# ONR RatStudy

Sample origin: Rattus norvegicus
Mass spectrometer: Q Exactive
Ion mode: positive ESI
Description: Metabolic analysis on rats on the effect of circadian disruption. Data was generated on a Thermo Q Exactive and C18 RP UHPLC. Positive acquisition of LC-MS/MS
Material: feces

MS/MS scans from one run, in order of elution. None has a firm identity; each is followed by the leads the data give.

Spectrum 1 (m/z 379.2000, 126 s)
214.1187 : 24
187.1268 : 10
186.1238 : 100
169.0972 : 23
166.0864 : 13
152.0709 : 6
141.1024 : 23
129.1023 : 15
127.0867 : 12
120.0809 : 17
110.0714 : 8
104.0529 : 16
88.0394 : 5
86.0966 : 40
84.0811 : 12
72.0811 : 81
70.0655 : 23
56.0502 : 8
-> Ion formula probably C18H27N4O5+. This scan alone may not settle the call. Confidence 0.69.
Chance of each structure for C18H26N4O5 [M+H]+: Val-Asn-Phe, CC(C)C(N)C(=O)NC(CC(N)=O)C(=O)NC(Cc1ccccc1)C(=O)O 0.38 | none of these 0.62

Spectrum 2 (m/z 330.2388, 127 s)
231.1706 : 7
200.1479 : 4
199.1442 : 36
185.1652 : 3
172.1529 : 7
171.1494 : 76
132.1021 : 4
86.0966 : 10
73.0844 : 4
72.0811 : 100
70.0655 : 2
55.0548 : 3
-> Assigned ions: 171.1494 C9H19N2O+, 72.0811 C4H10N+. C16H32N3O4+; most likely C16H31N3O4 as [M+H]+. No structure assigned. Confidence 0.99.
Chance of each structure for C16H31N3O4 [M+H]+: Val-Val-Leu, CC(C)CC(NC(=O)C(NC(=O)C(N)C(C)C)C(C)C)C(=O)O 0.29 | Val-Val-Ile, CCC(C)C(NC(=O)C(NC(=O)C(N)C(C)C)C(C)C)C(=O)O 0.18 | none of these 0.53

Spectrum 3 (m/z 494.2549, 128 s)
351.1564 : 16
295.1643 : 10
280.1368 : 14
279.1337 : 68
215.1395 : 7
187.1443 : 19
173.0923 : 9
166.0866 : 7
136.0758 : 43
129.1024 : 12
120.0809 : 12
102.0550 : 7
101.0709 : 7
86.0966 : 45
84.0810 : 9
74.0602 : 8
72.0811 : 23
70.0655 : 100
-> Small ions: 120.0809 C8H10N+, 102.0550 C4H8NO2+, 101.0709 C4H9N2O+, 86.0966 C5H12N+, 84.0810 C5H10N+, 74.0602 C3H8NO+, 72.0811 C4H10N+, 70.0655 C4H8N+. Formula: undetermined. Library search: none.

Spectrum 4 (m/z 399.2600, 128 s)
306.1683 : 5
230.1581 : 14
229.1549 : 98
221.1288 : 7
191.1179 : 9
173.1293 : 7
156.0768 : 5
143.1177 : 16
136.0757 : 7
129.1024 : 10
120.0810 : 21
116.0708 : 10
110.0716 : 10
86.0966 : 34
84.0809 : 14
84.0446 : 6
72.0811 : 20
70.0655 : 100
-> Assigned ions: 229.1549 C11H21N2O3+, 143.1177 C7H15N2O+, 120.0810 C8H10N+, 86.0966 C5H12N+, 72.0811 C4H10N+, 70.0655 C4H8N+. [M+H]+ of C19H34N4O5; a weak lead is CCC(C)C(NC(=O)C1CCCN1C(=O)C(NC(=O)C(C)N)C(C)C)C(=O)O or something close to it. Class: Polypeptides. Confidence 0.52.
Chance of each structure for C19H34N4O5 [M+H]+: CCC(C)C(NC(=O)C1CCCN1C(=O)C(NC(=O)C(C)N)C(C)C)C(=O)O 0.12 | CCC(C)C(NC(=O)C1CCCN1C(=O)C(C)NC(=O)C(N)C(C)C)C(=O)O (in silico) 0.04 | none of these 0.84

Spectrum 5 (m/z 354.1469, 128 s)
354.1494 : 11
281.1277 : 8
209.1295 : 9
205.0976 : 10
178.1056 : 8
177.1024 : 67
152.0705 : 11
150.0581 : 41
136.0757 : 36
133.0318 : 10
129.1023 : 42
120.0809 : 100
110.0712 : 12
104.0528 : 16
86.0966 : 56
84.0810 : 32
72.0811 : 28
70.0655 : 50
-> Small ions: 120.0809 C8H10N+, 86.0966 C5H12N+, 84.0810 C5H10N+, 72.0811 C4H10N+, 70.0655 C4H8N+. Formula: undetermined. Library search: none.

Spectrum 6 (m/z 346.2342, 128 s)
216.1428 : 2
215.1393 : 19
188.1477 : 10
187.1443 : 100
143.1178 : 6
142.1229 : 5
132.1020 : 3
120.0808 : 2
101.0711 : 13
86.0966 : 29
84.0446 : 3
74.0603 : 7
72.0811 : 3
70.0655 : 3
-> Peaks explained: 187.1443 C9H19N2O2+, 86.0966 C5H12N+. [M+H]+ of C16H31N3O5; a weak lead is Thr-Leu-Ile, CCC(C)C(NC(=O)C(CC(C)C)NC(=O)C(N)C(C)O)C(=O)O or something close to it. Class: Polypeptides. Confidence 0.52.
Chance of each structure for C16H31N3O5 [M+H]+: Thr-Ile-Ile, CCC(C)C(NC(=O)C(NC(=O)C(N)C(C)O)C(C)CC)C(=O)O 0.13 | Thr-Ile-Leu, CCC(C)C(NC(=O)C(N)C(C)O)C(=O)NC(CC(C)C)C(=O)O 0.07 | Thr-Leu-Ile, CCC(C)C(NC(=O)C(CC(C)C)NC(=O)C(N)C(C)O)C(=O)O 0.05 | none of these 0.75

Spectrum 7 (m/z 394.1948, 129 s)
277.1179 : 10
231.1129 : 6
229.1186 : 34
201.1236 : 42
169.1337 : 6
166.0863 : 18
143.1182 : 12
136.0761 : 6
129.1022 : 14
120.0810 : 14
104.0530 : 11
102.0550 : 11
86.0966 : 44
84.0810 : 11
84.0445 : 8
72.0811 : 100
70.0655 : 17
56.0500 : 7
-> [M+H]+ of C19H27N3O6; a weak lead is Val-Glu-Phe, CC(C)C(N)C(=O)NC(CCC(=O)O)C(=O)NC(Cc1ccccc1)C(=O)O or something close to it. Class: Carboxylic acids and derivatives. Confidence 0.69.
Chance of each structure for C19H27N3O6 [M+H]+: Val-Glu-Phe, CC(C)C(N)C(=O)NC(CCC(=O)O)C(=O)NC(Cc1ccccc1)C(=O)O 0.69 | none of these 0.31

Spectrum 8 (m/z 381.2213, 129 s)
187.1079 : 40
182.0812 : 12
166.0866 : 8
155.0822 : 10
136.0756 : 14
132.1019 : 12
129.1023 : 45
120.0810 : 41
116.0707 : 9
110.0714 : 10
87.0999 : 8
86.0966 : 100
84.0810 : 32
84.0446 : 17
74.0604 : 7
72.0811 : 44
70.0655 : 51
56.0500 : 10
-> Small ions: 120.0810 C8H10N+, 116.0707 C5H10NO2+, 86.0966 C5H12N+, 84.0810 C5H10N+, 84.0446 C4H6NO+, 72.0811 C4H10N+, 70.0655 C4H8N+, 56.0500 C3H6N+. Tentative formulas, best first: C20H33N2O3S+ (score 0.23, explains 93%). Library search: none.

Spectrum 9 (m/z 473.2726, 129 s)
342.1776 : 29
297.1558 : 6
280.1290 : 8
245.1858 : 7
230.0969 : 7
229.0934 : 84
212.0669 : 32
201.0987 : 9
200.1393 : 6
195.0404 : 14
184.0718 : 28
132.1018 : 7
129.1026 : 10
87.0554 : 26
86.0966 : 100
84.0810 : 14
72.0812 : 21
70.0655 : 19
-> C20H37N6O7+; most likely C20H36N6O7 as [M+H]+. No structure assigned. Confidence 0.86.

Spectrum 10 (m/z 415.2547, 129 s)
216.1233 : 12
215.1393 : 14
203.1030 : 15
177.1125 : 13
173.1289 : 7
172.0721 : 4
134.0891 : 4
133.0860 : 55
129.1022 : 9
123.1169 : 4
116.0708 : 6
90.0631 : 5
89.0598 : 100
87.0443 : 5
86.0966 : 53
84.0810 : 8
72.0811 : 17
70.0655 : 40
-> Small ions: 116.0708 C5H10NO2+, 89.0598 C4H9O2+, 86.0966 C5H12N+, 84.0810 C5H10N+, 72.0811 C4H10N+, 70.0655 C4H8N+. Formula: undetermined. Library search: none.

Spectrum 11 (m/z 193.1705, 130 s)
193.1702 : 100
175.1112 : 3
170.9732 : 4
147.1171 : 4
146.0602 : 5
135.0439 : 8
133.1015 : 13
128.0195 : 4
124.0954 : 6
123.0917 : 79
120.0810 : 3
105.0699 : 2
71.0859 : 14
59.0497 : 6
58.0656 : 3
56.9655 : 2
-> Ion formula probably C12H21N2+. Confidence 0.88.

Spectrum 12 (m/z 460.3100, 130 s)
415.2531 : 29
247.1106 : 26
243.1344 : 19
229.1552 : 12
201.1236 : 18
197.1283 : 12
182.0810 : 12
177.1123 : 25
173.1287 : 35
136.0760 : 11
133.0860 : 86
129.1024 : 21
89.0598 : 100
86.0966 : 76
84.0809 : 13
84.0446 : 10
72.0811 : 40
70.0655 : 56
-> Neutral losses: C2H7N to 415.2531. Ion formula probably C20H46NO10+. Class: Organooxygen compounds. This scan alone may not settle the call. Confidence 0.82.

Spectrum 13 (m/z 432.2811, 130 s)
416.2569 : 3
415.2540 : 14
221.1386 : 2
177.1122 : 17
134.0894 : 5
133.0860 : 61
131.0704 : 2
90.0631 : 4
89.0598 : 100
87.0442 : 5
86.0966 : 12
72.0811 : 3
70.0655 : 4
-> Neutral losses: NH3 to 415.2540. Peaks explained: 415.2540 C18H39O10+, 177.1122 C8H17O4+, 133.0860 C6H13O3+, 89.0598 C4H9O2+. [M+NH4]+ of C18H38O10, probably Nonaethylene glycol, OCCOCCOCCOCCOCCOCCOCCOCCOCCO. Class: Organooxygen compounds. Confidence 0.87.
Chance of each structure for C18H38O10 [M+NH4]+: Nonaethylene glycol, OCCOCCOCCOCCOCCOCCOCCOCCOCCO 0.87 | none of these 0.13

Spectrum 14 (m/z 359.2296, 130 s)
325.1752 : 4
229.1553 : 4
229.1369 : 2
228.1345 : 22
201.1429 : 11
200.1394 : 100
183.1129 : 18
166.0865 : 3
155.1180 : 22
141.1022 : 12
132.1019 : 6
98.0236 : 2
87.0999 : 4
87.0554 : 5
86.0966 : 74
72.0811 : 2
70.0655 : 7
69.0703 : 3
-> [M+H]+ of C16H30N4O5; a weak lead is Asn-Leu-Ile, CCC(C)C(NC(=O)C(CC(C)C)NC(=O)C(N)CC(N)=O)C(=O)O or something close to it. Class: Polypeptides. Confidence 0.52.

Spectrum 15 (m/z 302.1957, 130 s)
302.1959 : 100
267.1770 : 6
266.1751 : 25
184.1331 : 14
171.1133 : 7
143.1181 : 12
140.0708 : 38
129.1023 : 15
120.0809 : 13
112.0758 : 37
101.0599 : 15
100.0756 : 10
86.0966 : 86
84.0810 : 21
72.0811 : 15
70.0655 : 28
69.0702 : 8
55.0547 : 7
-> Neutral losses: 2 H2O to 266.1751. C15H28NO5+; most likely C15H27NO5 as [M+H]+. No structure assigned. This scan alone may not settle the call. Confidence 0.83.

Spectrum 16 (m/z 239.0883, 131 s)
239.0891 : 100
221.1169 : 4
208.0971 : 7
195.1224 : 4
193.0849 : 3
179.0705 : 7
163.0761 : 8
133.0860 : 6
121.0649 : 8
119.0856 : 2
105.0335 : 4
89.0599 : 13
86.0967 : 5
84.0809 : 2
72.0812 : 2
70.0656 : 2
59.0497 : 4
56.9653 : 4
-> Small ions: 89.0599 C4H9O2+, 59.0497 C3H7O+. Formula: undetermined. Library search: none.

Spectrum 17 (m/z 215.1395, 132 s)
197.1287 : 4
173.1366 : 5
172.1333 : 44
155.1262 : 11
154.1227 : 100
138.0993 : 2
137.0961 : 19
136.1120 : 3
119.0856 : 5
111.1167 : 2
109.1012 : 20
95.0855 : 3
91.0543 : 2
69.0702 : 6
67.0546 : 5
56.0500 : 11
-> Neutral losses: HNCO to 172.1333. Fragment formulas: 172.1333 C9H18NO2+, 154.1227 C9H16NO+, 137.0961 C9H13O+, 109.1012 C8H13+, 69.0702 C5H9+, 56.0500 C3H6N+. [M+H]+ of C10H18N2O3, probably Dethiobiotin, CC1NC(=O)NC1CCCCCC(=O)O. Confidence 0.78.
Chance of each structure for C10H18N2O3 [M+H]+: Dethiobiotin, CC1NC(=O)NC1CCCCCC(=O)O 0.78 | none of these 0.22

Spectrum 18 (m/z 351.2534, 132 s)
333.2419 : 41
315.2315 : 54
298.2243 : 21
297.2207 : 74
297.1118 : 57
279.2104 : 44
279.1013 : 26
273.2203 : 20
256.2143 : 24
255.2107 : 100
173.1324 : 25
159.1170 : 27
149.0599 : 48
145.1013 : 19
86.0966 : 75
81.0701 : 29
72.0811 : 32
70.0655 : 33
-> Neutral losses: H2O to 333.2419, 2 H2O to 315.2315, 3 H2O to 297.2207. Small ions: 173.1324 C13H17+, 159.1170 C12H15+, 145.1013 C11H13+, 86.0966 C5H12N+, 81.0701 C6H9+, 72.0811 C4H10N+, 70.0655 C4H8N+. Formula: undetermined. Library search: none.

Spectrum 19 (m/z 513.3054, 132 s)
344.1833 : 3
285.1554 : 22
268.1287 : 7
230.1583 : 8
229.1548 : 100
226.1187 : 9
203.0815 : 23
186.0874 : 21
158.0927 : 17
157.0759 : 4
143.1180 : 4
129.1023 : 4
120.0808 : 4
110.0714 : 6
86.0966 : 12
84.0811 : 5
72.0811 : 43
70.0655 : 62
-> C23H41N6O7+; most likely C23H40N6O7 as [M+H]+. No structure assigned. This scan alone may not settle the call. Confidence 0.79.
Chance of each structure for C23H40N6O7 [M+H]+: CCC(C)C(NC(=O)C1CCCN1C(=O)C(NC(=O)C(C)NC(=O)C(N)CC(N)=O)C(C)C)C(=O)O (in silico) 0.07 | CC(C)CC(NC(=O)C1CCCN1C(=O)C(NC(=O)C(C)NC(=O)C(N)CC(N)=O)C(C)C)C(=O)O (in silico) 0.03 | none of these 0.90

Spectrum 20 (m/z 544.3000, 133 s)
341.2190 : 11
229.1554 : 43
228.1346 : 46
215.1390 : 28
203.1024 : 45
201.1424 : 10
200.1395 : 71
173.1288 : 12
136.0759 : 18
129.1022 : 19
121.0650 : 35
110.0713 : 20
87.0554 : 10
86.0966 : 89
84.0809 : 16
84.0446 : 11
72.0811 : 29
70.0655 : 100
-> Neutral losses: C8H13NO5 to 341.2190. Ion formula probably C24H42N5O9+. This scan alone may not settle the call. Confidence 0.70.

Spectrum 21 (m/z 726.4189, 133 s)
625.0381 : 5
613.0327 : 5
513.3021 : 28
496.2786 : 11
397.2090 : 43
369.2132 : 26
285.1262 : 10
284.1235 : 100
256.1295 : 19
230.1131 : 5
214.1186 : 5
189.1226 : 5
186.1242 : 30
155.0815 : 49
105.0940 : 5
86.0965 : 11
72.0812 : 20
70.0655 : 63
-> Small ions: 86.0965 C5H12N+, 72.0812 C4H10N+, 70.0655 C4H8N+. Formula: undetermined. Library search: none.

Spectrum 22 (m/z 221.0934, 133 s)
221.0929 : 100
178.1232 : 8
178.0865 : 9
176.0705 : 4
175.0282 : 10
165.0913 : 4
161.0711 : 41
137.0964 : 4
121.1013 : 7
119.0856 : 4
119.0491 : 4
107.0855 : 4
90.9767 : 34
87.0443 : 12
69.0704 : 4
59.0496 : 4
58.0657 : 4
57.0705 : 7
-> C11H13N2O3+; most likely C11H12N2O3 as [M+H]+. No structure assigned. This scan alone may not settle the call. Confidence 0.73.

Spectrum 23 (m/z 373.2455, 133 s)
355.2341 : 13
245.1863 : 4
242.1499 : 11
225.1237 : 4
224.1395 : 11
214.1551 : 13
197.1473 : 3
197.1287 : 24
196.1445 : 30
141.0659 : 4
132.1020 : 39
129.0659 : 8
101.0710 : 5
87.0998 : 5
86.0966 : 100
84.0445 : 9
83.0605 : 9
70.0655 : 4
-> Neutral losses: H2O to 355.2341. [M+H]+ of C17H32N4O5; a weak lead is Gln-Leu-Ile, CCC(C)C(NC(=O)C(CC(C)C)NC(=O)C(N)CCC(N)=O)C(=O)O or something close to it. Class: Carboxylic acids and derivatives. Confidence 0.51.

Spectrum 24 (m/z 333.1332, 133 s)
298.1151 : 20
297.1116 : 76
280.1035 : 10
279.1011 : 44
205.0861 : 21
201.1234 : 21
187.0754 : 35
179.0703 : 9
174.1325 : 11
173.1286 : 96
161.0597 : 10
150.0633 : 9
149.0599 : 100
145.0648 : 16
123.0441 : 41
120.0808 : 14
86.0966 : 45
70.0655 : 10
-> Neutral losses: 2 H2O to 297.1116, 3 H2O to 279.1011, C6H10O4 to 187.0754. Small ions: 120.0808 C8H10N+, 86.0966 C5H12N+, 70.0655 C4H8N+. Formula: undetermined. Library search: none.

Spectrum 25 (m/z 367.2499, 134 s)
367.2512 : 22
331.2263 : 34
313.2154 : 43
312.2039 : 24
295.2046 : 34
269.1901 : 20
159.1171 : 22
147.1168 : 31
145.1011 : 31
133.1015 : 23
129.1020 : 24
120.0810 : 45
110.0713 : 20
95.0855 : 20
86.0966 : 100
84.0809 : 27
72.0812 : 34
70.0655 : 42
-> Small ions: 147.1168 C11H15+, 145.1011 C11H13+, 133.1015 C10H13+, 120.0810 C8H10N+, 86.0966 C5H12N+, 84.0809 C5H10N+, 72.0812 C4H10N+, 70.0655 C4H8N+. Tentative formulas, best first: C22H31N4O+ (score 0.77, explains 86%). The first would be C22H30N4O as [M+H]+. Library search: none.
